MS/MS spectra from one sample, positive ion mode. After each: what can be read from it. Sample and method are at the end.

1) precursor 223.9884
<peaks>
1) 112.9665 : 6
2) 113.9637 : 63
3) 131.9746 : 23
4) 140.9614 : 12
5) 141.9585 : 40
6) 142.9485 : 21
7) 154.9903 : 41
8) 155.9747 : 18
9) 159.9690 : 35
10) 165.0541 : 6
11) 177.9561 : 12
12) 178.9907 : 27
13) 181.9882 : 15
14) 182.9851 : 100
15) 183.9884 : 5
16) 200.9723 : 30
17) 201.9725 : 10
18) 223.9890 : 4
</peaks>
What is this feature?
Reads as inorganic or metal-containing ion. Retention time: 288 s.

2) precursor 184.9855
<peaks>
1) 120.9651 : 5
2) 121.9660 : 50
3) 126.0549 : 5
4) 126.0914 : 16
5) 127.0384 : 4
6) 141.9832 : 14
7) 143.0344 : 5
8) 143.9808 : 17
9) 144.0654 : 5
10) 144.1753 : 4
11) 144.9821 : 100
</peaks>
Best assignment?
Reads as inorganic or metal-containing ion. Retention time: 293 s.

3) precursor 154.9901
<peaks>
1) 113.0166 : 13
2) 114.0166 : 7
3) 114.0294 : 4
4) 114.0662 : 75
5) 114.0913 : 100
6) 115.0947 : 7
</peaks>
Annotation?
No confident formula. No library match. Retention time: 282 s.

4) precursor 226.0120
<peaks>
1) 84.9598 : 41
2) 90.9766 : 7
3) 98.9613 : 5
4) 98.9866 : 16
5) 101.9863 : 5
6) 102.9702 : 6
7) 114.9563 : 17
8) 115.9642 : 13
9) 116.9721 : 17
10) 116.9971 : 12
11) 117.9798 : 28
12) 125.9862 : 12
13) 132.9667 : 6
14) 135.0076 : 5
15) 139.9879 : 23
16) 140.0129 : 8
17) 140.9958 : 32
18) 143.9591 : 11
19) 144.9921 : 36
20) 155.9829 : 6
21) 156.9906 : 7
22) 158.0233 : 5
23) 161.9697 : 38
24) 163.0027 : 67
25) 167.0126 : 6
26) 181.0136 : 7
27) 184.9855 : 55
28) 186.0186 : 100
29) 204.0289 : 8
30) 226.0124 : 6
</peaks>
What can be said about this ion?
Reads as inorganic or metal-containing ion. A better scan would help confirm this. Retention time: 280 s.

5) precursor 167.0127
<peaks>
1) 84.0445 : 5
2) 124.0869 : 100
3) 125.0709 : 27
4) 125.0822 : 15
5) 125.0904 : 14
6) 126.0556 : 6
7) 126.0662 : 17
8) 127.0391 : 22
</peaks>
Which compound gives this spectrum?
No confident formula. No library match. Retention time: 284 s.

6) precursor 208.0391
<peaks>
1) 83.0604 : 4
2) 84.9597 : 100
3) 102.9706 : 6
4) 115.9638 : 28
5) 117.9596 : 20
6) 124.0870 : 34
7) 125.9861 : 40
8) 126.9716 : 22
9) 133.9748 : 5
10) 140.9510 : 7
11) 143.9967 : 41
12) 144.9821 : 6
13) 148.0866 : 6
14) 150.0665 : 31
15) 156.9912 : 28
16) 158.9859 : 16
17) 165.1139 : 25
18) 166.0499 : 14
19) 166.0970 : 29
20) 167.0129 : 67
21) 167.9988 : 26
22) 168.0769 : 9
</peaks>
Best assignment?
Probably not a sample metabolite as such: calcium adduct ion, CaC7H10N3O2+. Retention time: 294 s.

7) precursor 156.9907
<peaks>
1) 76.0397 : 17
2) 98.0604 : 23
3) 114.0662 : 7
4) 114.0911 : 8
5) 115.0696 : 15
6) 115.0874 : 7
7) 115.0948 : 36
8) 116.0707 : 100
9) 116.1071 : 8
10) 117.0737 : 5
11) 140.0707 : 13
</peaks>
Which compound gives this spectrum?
No confident formula. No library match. Retention time: 287 s.

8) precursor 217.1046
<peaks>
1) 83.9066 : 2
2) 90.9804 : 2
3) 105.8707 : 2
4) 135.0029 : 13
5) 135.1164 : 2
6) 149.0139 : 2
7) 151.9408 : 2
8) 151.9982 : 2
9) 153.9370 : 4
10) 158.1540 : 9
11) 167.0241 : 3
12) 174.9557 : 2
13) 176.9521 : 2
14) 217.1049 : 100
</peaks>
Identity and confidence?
Reads as inorganic or metal-containing ion. A better scan would help confirm this. Retention time: 274 s.

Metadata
Acquired on: Q Exactive
Study design: Rat plasma and urine were profiled by untargeted LC-MS/MS to study gut microbiome metabolites that are cleared by renal organic anion transporters. The runs include plasma and urine samples from rats, blanks, standard mixes, resuspension solvent and wash runs.
Run type: blank
Method: C18 RP-UHPLC, Q Exactive, positive mode
